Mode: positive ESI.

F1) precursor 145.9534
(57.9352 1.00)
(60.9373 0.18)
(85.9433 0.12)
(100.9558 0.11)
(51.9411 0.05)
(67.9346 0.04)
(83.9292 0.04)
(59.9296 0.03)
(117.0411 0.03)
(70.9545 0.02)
Reads as inorganic or metal-containing ion. Retention time: 18.7 min.

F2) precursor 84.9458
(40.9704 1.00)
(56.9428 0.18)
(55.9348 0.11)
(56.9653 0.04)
Reads as inorganic or metal-containing ion. Retention time: 18.7 min.

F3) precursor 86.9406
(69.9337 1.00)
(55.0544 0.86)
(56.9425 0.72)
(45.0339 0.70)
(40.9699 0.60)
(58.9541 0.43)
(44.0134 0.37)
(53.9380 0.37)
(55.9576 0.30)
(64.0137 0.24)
Not annotated. Retention time: 18.8 min.

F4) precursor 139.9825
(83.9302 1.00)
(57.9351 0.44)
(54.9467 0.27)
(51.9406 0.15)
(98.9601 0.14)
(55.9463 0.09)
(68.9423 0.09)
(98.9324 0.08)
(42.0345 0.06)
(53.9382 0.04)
Reads as inorganic or metal-containing ion. Retention time: 18.8 min.

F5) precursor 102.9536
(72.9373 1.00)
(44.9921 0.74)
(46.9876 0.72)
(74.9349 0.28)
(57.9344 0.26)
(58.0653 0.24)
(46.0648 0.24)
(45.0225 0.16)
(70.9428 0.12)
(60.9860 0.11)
Unassigned. Retention time: 18.8 min.

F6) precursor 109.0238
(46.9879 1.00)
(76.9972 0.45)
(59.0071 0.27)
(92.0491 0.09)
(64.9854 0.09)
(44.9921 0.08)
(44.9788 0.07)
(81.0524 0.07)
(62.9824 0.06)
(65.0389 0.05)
Losses from the precursor: CH4O to 76.9972. Retention time: 18.9 min.

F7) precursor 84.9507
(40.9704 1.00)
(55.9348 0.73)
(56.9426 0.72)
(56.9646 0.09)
Reads as inorganic or metal-containing ion. Retention time: 18.9 min.

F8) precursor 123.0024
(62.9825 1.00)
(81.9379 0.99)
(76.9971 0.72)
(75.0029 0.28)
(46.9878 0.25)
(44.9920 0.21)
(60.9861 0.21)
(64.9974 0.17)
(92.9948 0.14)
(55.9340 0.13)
Losses from the precursor: CH2O2 to 76.9971. Retention time: 18.9 min.

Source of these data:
Sample origin: Homo sapiens
MS platform: 6545 Q-TOF LC/MS
Study design: The study tests how chromatographic conditions affect compound identification in untargeted metabolomics of human samples. HILIC and reversed-phase LC were compared while varying injection volume, sample dilution, gradient length and iterative acquisition.
Method: reversed-phase LC
Dose: 5 uL injection
Study: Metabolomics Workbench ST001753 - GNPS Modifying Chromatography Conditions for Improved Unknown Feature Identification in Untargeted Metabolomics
